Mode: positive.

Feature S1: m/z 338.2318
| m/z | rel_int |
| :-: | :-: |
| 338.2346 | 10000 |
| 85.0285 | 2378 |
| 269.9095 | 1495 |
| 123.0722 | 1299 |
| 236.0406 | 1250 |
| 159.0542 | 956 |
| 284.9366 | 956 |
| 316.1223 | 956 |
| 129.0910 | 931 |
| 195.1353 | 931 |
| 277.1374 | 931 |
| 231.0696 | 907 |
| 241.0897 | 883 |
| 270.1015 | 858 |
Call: Tentative composition C19H32NO4+. A better scan would help confirm this. Retention 5.1 min.

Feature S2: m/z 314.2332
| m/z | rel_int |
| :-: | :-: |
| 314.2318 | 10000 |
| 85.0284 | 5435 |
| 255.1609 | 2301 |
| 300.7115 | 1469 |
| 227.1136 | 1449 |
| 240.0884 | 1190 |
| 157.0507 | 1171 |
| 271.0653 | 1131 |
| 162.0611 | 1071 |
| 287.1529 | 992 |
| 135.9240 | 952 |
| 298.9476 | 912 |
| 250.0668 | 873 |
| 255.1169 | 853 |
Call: Tentative composition C17H32NO4+. Retention 5.0 min.

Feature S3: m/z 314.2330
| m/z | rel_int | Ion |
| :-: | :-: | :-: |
| 314.2325 | 10000 | C17H32NO4+ (precursor) |
| 85.0287 | 4885 | C4H5O2+ |
| 150.0895 | 695 |  |
| 167.0744 | 674 |  |
| 297.1283 | 664 |  |
| 287.1412 | 602 |  |
| 183.0932 | 591 |  |
| 162.0991 | 560 |  |
| 162.0589 | 529 |  |
| 254.1713 | 519 |  |
| 135.0668 | 488 |  |
| 150.0685 | 467 |  |
| 193.9936 | 467 |  |
| 213.0999 | 467 |  |
Call: Tentative composition C17H32NO4+. (p = 0.79). Retention 5.2 min.

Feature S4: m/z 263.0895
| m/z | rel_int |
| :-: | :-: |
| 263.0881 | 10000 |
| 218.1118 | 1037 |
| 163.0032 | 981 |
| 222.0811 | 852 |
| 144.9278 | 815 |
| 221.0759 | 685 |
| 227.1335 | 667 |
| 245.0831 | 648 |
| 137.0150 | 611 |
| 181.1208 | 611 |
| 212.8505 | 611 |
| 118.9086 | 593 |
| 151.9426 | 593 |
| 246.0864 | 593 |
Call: Tentative composition C12H16NaO5+. A better scan would help confirm this. Retention 5.1 min.

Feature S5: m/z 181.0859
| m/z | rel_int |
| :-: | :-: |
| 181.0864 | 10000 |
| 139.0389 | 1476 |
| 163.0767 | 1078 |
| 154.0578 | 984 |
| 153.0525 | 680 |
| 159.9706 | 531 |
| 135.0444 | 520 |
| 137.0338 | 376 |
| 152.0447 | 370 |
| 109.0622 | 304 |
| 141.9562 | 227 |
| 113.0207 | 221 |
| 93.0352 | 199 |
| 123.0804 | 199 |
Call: Composition C10H13O3+; not identified further. Retention 5.1 min.

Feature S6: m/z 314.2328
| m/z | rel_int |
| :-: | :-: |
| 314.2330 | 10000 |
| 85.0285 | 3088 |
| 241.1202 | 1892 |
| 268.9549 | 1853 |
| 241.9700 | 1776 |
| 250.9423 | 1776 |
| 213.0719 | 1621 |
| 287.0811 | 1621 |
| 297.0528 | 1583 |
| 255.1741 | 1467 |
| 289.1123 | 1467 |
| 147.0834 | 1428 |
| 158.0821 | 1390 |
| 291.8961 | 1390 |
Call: Tentative composition C17H32NO4+. Much of the strong signal is not assigned to this ion. Retention 4.9 min.

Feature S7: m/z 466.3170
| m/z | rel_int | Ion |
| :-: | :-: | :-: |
| 412.2859 | 10000 | C26H38NO3+ (loss of 3 H2O) |
| 337.2516 | 3457 |  |
| 430.2961 | 3093 | C26H40NO4+ (loss of 2 H2O) |
| 413.2926 | 1852 | C26H39NO3+• |
| 227.1421 | 1564 |  |
| 213.1648 | 1547 | C16H21+ |
| 448.3046 | 1514 | C26H42NO5+ (loss of H2O) |
| 209.1305 | 1318 |  |
| 319.2415 | 972 | C24H31+ |
| 431.2950 | 947 |  |
| 211.1509 | 879 |  |
| 171.1162 | 871 | C13H15+ |
| 185.1267 | 854 |  |
| 76.0394 | 727 | C2H6NO2+ |
Call: [M+H]+ of C26H43NO6, probably glycocholic acid, CC(CCC(=O)NCC(=O)O)C1CCC2C3C(O)CC4CC(O)CCC4(C)C3CC(O)C12C. (p = 0.87). Retention 5.4 min.
Possible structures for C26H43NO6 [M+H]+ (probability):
- glycocholic acid, CC(CCC(=O)NCC(=O)O)C1CCC2C3C(O)CC4CC(O)CCC4(C)C3CC(O)C12C: 0.87
- something else: 0.13

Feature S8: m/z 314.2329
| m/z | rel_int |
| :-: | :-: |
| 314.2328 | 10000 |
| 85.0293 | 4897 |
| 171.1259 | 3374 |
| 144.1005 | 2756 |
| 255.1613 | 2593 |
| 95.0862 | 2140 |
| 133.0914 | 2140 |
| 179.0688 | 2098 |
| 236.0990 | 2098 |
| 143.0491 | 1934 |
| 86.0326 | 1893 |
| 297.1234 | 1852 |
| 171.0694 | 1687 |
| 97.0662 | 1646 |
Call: Composition C17H32NO4+; not identified further. Retention 4.9 min.

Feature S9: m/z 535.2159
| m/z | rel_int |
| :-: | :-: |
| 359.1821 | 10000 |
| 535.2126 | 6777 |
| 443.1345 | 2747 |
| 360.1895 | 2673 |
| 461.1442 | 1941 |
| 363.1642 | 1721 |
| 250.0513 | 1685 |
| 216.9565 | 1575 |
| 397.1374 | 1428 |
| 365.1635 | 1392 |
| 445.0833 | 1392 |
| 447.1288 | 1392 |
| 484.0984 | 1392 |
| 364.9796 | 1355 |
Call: Tentative composition C25H36NaO11+. Retention 5.0 min.

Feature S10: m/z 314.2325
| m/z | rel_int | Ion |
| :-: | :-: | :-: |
| 314.2325 | 10000 | C17H32NO4+ (precursor) |
| 85.0286 | 3730 | C4H5O2+ |
| 255.1569 | 977 |  |
| 256.1645 | 374 |  |
| 144.1053 | 286 |  |
| 297.1272 | 140 |  |
| 153.1302 | 124 |  |
| 86.0325 | 119 |  |
| 81.0714 | 115 |  |
| 213.1046 | 115 |  |
| 287.1342 | 115 |  |
| 193.1230 | 108 |  |
| 240.0876 | 108 |  |
| 167.0731 | 88 |  |
Call: Composition C17H32NO4+; not identified further. Likely class: Fatty Acyls. A better scan would help confirm this. (p = 0.98). Retention 5.0 min.

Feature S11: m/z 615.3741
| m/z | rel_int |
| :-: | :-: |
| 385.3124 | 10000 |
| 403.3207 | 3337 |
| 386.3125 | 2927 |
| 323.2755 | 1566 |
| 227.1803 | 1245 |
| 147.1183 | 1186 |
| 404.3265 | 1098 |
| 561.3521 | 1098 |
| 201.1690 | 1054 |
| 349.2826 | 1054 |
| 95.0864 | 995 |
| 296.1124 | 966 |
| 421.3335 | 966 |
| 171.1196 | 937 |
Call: Likely formula C32H54O11 ([M+H]+, ion C32H55O11+). Retention 5.3 min.

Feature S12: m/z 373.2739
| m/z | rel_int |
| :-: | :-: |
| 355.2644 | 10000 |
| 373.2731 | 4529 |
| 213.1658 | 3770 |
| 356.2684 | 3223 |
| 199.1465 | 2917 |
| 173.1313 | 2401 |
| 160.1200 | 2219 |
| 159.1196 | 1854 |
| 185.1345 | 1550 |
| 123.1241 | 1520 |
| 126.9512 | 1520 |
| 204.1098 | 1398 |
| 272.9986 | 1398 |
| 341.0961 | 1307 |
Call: Composition C24H37O3+; not identified further. Retention 5.2 min.

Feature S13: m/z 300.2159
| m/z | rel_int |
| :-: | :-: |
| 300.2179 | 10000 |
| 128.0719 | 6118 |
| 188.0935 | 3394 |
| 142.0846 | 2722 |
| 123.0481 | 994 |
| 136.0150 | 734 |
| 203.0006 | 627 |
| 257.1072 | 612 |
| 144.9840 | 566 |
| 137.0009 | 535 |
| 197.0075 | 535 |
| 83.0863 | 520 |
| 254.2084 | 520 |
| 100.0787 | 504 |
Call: Tentative composition C16H30NO4+. A better scan would help confirm this. Retention 4.9 min.

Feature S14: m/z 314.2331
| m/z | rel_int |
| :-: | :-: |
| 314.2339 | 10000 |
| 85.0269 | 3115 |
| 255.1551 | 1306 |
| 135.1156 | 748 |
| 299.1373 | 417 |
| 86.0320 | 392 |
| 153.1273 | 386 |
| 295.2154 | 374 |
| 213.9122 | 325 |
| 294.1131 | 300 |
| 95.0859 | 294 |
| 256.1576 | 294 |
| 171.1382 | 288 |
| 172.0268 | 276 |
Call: Composition C17H32NO4+; not identified further. Retention 5.1 min.

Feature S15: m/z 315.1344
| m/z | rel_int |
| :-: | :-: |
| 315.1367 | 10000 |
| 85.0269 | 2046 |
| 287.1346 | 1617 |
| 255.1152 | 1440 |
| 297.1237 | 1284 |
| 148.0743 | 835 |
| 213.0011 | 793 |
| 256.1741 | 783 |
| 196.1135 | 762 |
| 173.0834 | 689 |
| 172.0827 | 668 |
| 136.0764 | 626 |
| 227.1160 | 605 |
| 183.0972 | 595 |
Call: Mass differences fit H2O to 297.1237. Retention 5.0 min.

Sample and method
Organism: Homo sapiens
MS platform: maXis 4G
Preparation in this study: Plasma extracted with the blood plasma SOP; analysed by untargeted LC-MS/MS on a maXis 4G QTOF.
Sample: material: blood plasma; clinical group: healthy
Project: Nobel twin study blood plasma
Tags: blood, serum, twins, NAFLD, Cirrhosis
